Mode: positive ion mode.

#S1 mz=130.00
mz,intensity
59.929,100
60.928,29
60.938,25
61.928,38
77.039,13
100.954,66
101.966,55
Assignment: Likely inorganic or metal-containing ion. Confidence 0.80. Observed at 16.3 min.

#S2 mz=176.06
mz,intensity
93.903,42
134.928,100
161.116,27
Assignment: Likely inorganic or metal-containing ion. This scan alone may not settle the call. Confidence 0.78. Observed at 16.3 min.

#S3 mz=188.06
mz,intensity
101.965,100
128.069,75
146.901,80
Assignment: Likely inorganic or metal-containing ion. This scan alone may not settle the call. Confidence 0.78. Observed at 16.3 min.

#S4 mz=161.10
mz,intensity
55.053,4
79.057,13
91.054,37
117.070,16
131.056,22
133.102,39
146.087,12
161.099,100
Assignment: No annotation. Observed at 16.3 min.

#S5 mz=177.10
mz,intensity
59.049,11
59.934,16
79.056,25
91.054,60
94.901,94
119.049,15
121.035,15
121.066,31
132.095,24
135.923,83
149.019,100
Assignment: Low-mass fragments fit 119.049 C8H7O+, 59.049 C3H7O+. Observed at 16.3 min.

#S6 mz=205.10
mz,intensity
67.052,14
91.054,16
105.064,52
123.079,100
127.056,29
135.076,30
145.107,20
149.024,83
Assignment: Low-mass fragments fit 91.054 C7H7+. Observed at 16.3 min.

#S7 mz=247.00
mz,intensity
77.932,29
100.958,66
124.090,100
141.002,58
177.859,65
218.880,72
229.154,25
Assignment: Likely inorganic or metal-containing ion. This scan alone may not settle the call. Confidence 0.78. Observed at 16.3 min.

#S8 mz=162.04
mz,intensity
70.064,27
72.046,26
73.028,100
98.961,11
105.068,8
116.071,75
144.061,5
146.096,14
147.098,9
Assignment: Low-mass fragments fit 73.028 C3H5O2+. Observed at 16.3 min.

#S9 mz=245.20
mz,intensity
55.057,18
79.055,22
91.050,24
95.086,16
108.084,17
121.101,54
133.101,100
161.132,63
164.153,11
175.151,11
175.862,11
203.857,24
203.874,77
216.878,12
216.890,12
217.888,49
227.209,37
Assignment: Likely inorganic or metal-containing ion. This scan alone may not settle the call. Confidence 0.78. Observed at 16.3 min.

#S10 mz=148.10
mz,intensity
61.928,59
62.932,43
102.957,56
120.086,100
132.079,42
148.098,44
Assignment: Likely inorganic or metal-containing ion. This scan alone may not settle the call. Confidence 0.78. Observed at 16.3 min.

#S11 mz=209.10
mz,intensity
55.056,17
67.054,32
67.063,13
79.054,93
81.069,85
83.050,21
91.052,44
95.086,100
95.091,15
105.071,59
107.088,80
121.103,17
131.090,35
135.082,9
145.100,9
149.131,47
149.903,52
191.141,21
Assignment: Likely inorganic or metal-containing ion. This scan alone may not settle the call. Confidence 0.78. Observed at 16.3 min.

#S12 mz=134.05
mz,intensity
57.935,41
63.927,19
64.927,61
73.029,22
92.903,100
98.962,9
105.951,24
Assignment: Likely inorganic or metal-containing ion. Confidence 0.80. Observed at 16.3 min.

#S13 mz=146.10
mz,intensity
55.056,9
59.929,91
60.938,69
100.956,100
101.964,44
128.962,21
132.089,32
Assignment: Likely inorganic or metal-containing ion. Confidence 0.80. Observed at 16.3 min.

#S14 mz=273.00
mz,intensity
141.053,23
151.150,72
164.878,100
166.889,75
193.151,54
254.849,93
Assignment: Likely inorganic or metal-containing ion. This scan alone may not settle the call. Confidence 0.78. Observed at 16.3 min.

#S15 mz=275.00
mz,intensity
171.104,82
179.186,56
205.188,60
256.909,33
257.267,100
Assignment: Likely inorganic or metal-containing ion. This scan alone may not settle the call. Confidence 0.78. Observed at 16.3 min.

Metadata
Source: Mus musculus
Instrument: ABI Sciex 5600 TripleTOF
Material: serum
Genotype: wild type
Treatment: none (chow diet)
Sample: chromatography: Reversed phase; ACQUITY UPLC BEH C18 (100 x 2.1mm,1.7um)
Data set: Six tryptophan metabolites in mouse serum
